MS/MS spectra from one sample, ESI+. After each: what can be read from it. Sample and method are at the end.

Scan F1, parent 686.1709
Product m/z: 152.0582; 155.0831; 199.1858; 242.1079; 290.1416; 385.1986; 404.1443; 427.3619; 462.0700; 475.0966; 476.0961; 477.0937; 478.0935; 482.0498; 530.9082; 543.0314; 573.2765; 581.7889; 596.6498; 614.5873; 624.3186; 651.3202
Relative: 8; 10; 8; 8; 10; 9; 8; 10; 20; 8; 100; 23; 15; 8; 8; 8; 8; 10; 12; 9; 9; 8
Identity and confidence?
Tentative composition C32H33N5NaO7S2+. Confidence 0.54. Retention 2.6 min.
Annotated peaks: 543.0314 C25H16N2NaO7S2+

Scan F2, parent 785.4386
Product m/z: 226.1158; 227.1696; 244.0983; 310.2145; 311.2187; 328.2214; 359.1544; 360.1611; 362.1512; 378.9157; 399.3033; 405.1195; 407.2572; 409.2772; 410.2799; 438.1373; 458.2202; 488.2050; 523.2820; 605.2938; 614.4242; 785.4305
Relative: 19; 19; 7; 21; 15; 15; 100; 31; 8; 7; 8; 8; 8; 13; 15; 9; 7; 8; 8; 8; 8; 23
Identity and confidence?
Likely formula C35H60N8O12 ([M+H]+, ion C35H61N8O12+). This scan alone may not settle the call. Confidence 0.89. Retention 3.4 min.
Annotated peaks: 410.2799 C25H36N3O2+; 785.4305 precursor

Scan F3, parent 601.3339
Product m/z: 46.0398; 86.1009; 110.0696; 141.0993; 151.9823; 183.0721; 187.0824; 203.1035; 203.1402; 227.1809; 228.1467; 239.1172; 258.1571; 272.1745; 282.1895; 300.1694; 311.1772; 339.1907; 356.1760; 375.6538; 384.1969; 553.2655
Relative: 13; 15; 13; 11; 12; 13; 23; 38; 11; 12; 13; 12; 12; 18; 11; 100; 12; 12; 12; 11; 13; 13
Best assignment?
Likely formula C30H44N6O7 ([M+H]+, ion C30H45N6O7+). Likely class: Polypeptides. This scan alone may not settle the call. Confidence 0.88. Retention 3.7 min.
Chance of each structure for C30H44N6O7 [M+H]+: 0.12 CC(C)CC(N)C(=O)NC(Cc1c[nH]c2ccccc12)C(=O)NC(C(=O)N1CCCC1C(=O)NC(CO)C(=O)O)C(C)C (in silico); 0.04 CCC(C)C(N)C(=O)NC(Cc1c[nH]c2ccccc12)C(=O)NC(C(=O)N1CCCC1C(=O)NC(CO)C(=O)O)C(C)C (in silico); 0.84 not listed
Annotated peaks: 151.9823 C2H2NO7+; 187.0824 C6H11N4O3+; 203.1402 C9H19N2O3+; 239.1172 C15H15N2O+; 272.1745 C16H22N3O+; 282.1895 C12H28NO6+; 300.1694 C17H22N3O2+; 384.1969 C17H28N4O6+•

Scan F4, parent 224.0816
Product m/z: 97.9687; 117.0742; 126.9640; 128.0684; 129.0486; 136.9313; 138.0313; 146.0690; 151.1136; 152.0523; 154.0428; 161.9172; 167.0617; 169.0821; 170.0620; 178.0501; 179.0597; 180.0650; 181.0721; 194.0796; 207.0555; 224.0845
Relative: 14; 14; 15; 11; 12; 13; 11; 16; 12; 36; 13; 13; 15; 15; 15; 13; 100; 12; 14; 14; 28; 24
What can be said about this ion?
Likely formula C13H9N3O ([M+H]+, ion C13H10N3O+). Some main peaks are unassigned, so the spectrum may be mixed. Retention 4.3 min.

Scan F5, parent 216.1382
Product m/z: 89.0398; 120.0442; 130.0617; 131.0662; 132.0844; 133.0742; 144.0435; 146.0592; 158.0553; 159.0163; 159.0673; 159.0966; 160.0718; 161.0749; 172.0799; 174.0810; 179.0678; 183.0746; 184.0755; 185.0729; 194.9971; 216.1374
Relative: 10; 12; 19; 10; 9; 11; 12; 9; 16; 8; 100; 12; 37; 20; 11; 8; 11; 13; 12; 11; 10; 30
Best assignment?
Likely formula C14H17NO ([M+H]+, ion C14H18NO+). Some main peaks are unassigned, so the spectrum may be mixed. Retention 4.5 min.

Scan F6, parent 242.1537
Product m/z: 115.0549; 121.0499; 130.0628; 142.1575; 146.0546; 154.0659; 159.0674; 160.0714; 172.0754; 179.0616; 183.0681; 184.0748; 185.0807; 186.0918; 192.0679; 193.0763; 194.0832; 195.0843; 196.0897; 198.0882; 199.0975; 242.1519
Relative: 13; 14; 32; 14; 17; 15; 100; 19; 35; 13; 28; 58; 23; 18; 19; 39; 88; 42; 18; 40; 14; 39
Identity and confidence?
Losses from the precursor: C4H8 to 186.0918. By mass alone: 115.0549 C9H7+. Formula: undetermined. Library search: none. Retention 5.3 min.

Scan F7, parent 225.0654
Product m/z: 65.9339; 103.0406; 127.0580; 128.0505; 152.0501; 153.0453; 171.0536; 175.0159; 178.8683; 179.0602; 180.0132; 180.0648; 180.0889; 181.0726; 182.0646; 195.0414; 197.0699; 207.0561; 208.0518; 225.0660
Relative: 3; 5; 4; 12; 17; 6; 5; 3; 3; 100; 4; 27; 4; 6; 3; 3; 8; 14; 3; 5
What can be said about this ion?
[M+H]+ of C13H8N2O2; a weak lead is phenazine-1-carboxylic acid, O=C(O)c1cccc2nc3ccccc3nc12 or something close to it. Confidence 0.57. Retention 5.3 min.
Annotated peaks: 128.0505 C9H6N+ (C4H3NO2 lost); 152.0501 C11H6N+ (C2H3NO2 lost); 179.0602 C12H7N2+ (CH2O2 lost); 197.0699 C12H9N2O+ (CO lost); 207.0561 C13H7N2O+ (H2O lost); 225.0660 precursor

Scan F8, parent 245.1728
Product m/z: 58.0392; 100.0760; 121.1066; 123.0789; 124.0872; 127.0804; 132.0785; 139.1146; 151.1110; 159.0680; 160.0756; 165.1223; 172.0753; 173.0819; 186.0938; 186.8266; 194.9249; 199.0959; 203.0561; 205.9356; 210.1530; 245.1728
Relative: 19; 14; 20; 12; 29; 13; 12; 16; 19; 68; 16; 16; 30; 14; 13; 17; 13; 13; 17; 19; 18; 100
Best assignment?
Tentative composition C16H22NO+. What was isolated is the M+1 isotope of that ion. Retention 5.3 min.

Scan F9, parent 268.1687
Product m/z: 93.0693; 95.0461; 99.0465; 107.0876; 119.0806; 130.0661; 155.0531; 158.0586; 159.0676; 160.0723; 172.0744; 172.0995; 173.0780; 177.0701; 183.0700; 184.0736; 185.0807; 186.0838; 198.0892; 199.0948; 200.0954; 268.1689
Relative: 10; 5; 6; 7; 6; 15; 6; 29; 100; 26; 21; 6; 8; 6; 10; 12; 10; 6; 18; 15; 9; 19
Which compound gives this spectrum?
Likely formula C18H21NO ([M+H]+, ion C18H22NO+). This scan alone may not settle the call. Confidence 0.76. Retention 5.4 min.
Chance of each structure for C18H21NO [M+H]+: 0.10 2-nona-3,6-dienyl-1H-quinolin-4-one, CCC=CCC=CCCc1cc(=O)c2ccccc2[nH]1; 0.07 CCCC(C)=C1CC1c1[nH]c2ccccc2c(=O)c1C; 0.83 not listed
Annotated peaks: 93.0693 C7H9+; 130.0661 C9H8N+; 158.0586 C10H8NO+; 159.0676 C10H9NO+•; 172.0744 C11H10NO+ (C7H12 lost); 268.1689 precursor

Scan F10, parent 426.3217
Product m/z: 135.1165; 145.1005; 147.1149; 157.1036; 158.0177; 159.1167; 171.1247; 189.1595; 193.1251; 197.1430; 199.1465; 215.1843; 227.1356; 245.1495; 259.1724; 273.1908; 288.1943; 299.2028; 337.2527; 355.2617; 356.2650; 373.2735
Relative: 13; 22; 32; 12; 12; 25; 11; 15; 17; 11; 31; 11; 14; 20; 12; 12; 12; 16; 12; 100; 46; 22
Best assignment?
Likely formula C24H40O5 ([M+NH4]+, ion C24H44NO5+). Retention 5.5 min.

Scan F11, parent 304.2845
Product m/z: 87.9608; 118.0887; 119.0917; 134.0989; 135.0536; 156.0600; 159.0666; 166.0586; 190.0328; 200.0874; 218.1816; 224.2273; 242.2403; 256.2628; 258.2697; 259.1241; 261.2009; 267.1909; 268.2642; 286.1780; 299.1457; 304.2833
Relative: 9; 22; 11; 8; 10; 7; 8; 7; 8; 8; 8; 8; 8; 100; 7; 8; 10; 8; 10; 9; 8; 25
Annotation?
Tentative composition C17H38NO3+. Confidence 0.81. Retention 6.0 min.
Annotated peaks: 256.2628 C16H34NO+ (CH4O2 lost); 268.2642 C17H34NO+ (2 H2O lost); 304.2833 precursor

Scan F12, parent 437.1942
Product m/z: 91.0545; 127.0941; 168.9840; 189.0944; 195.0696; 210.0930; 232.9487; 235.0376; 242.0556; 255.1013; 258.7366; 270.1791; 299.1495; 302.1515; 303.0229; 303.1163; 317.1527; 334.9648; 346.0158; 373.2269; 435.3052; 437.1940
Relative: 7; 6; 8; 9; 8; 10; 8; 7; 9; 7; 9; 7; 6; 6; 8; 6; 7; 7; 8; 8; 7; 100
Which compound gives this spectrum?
Tentative composition C24H30NaO6+. This scan alone may not settle the call. Retention 6.1 min.

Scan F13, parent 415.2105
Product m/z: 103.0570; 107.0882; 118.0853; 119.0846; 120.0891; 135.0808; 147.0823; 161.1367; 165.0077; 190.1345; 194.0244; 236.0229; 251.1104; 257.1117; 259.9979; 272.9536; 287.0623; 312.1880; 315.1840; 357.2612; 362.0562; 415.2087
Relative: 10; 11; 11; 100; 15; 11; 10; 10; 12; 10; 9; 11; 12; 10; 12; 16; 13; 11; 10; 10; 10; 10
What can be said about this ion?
Tentative composition C22H32NaO6+. Some main peaks are unassigned, so the spectrum may be mixed. Retention 6.1 min.

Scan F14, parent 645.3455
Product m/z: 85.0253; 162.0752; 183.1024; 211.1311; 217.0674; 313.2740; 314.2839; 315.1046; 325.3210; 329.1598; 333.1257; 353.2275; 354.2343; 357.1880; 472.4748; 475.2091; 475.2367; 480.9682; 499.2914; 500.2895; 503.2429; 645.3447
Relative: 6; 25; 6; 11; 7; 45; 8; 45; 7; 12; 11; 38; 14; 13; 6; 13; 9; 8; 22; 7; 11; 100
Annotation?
Tentative composition C30H54NaO13+. Confidence 0.78. Retention 6.4 min.
Annotated peaks: 85.0253 C2H6NaO2+; 183.1024 C10H15O3+; 217.0674 C7H14NaO6+; 313.2740 C19H37O3+; 329.1598 C16H25O7+; 475.2367 C19H39O13+; 499.2914 C26H43O9+; 503.2429 C22H40NaO11+; 645.3447 precursor

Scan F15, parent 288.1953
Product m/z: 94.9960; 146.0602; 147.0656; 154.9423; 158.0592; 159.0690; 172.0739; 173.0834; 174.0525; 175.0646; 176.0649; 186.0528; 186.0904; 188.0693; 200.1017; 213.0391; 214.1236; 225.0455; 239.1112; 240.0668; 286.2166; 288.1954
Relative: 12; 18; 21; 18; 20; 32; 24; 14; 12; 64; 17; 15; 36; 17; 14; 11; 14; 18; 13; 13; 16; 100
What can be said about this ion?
The ion is C18H26NO2+. Retention 6.4 min.

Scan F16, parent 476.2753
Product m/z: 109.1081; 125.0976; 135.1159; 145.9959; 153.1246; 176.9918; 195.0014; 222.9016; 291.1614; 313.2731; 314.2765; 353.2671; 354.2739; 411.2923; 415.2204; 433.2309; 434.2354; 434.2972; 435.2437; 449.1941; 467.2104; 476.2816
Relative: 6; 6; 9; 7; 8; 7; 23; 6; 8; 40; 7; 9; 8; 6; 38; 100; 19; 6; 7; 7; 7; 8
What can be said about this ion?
A weak lead: LPE 16:0, C21H44NO7P, [M+Na]+. Confidence 0.62. Retention 6.8 min.
Annotated peaks: 135.1159 C10H15+; 153.1246 C8H18NaO+; 176.9918 C3H7NaO5P+; 195.0014 C3H9NaO6P+; 313.2731 C19H37O3+; 353.2671 C19H38NaO4+; 415.2204 C19H37NaO6P+ (C2H7NO lost); 433.2309 C19H39NaO7P+ (C2H5N lost)

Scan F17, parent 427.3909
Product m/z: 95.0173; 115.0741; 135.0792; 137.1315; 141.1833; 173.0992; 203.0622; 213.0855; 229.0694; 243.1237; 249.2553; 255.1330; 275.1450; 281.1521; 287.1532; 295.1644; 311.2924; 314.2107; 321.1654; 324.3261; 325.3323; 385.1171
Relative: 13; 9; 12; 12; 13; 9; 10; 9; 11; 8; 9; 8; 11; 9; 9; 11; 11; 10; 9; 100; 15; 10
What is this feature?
Tentative composition C25H51N2O3+. Confidence 0.57. Retention 6.8 min.
Chance of each structure for C25H50N2O3 [M+H]+: 0.38 carboxymethyl-dimethyl-[3-(octadecanoylamino)propyl]azanium, CCCCCCCCCCCCCCCCCC(=O)NCCC[N+](C)(C)CC(=O)[O-]; 0.04 CC(C)CCCCCCCCCCCCCCC(=O)NCCC[N+](C)(C)CC(=O)[O-]; 0.58 not listed
Annotated peaks: 115.0741 C6H11O2+; 135.0792 C9H11O+; 137.1315 C10H17+; 249.2553 C18H33+; 311.2924 C20H39O2+; 324.3261 C21H42NO+

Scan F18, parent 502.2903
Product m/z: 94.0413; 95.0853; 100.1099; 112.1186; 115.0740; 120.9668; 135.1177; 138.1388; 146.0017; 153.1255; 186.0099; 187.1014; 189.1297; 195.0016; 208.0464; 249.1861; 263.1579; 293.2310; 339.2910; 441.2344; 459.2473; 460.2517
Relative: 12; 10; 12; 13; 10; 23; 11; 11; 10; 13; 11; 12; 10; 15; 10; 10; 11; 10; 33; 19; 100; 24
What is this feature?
Likely formula C23H46NO7P ([M+Na]+, ion C23H46NNaO7P+). Likely class: Glycerophospholipids. Confidence 0.97. Retention 6.9 min.
Annotated peaks: 95.0853 C7H11+; 115.0740 C6H11O2+; 135.1177 C10H15+; 153.1255 C8H18NaO+; 195.0016 C3H9NaO6P+; 249.1861 C16H25O2+; 339.2910 C21H39O3+; 441.2344 C21H39NaO6P+ (C2H7NO lost); 459.2473 C21H41NaO7P+ (C2H5N lost)

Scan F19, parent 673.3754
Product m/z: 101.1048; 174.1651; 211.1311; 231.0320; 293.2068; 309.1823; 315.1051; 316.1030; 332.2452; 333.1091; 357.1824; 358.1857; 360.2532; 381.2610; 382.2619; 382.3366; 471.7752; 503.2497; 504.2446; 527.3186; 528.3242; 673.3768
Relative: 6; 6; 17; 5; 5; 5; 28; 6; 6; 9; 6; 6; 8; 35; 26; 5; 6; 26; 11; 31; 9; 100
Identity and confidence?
Tentative composition C32H58NaO13+. Confidence 0.65. Retention 6.9 min.
Chance of each structure for C32H58O13 [M+Na]+: 0.30 Rha-Rha-C10-C10, CCCCCCCC(CC(=O)O)OC(=O)CC(CCCCCCC)OC1OC(C)C(O)C(O)C1OC1OC(C)C(O)C(O)C1O; 0.08 CCCCCCCC(CC(=O)O)OC(=O)CC(CCCCCCC)OC1OC(C)C(O)C(OC2OC(C)C(O)C(O)C2O)C1O; 0.05 CCCCCC(C)C(CC(=O)O)OC(=O)CC(OC1OC(C)C(O)C(O)C1OC1OC(C)C(O)C(O)C1O)C(C)CCCCC; 0.57 not listed
Annotated peaks: 293.2068 C16H30NaO3+; 503.2497 C24H39O11+; 527.3186 C26H48NaO9+; 673.3768 precursor

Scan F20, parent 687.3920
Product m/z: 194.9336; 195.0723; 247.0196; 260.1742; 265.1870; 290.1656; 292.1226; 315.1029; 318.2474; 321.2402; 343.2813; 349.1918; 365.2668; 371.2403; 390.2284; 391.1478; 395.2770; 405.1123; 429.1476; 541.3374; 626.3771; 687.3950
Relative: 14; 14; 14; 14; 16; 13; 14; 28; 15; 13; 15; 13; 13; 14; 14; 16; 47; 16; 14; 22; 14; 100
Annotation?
Tentative composition C33H60NaO13+. This scan alone may not settle the call. Confidence 0.77. Retention 7.2 min.
Annotated peaks: 343.2813 C20H39O4+; 687.3950 precursor

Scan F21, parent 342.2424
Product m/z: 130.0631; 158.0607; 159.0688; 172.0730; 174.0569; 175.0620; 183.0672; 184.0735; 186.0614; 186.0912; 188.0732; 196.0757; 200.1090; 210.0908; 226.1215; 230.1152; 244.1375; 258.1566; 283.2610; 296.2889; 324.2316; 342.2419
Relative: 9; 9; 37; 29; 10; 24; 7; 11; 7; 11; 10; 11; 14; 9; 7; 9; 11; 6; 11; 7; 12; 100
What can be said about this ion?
Losses from the precursor: H2O to 324.2316. Formula: undetermined. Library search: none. Retention 7.3 min.

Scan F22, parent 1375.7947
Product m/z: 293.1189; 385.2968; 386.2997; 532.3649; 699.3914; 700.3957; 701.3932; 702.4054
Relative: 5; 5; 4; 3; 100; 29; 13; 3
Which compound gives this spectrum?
The ion is C68H120NaO26+. This ion alone may not settle the call. Some main peaks are unassigned, so the spectrum may be mixed. Retention 7.4 min.

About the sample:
Source: Pseudomonas aeruginosa
MS platform: maXis
Study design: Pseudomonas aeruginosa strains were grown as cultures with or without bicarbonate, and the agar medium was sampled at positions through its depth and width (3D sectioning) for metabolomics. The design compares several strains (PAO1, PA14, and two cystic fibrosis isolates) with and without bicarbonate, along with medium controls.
Run details: strain: PACF08; treatment: no bicarbonate (control)
Project: Bicarbonate and Pseudomonas 3D
Accession: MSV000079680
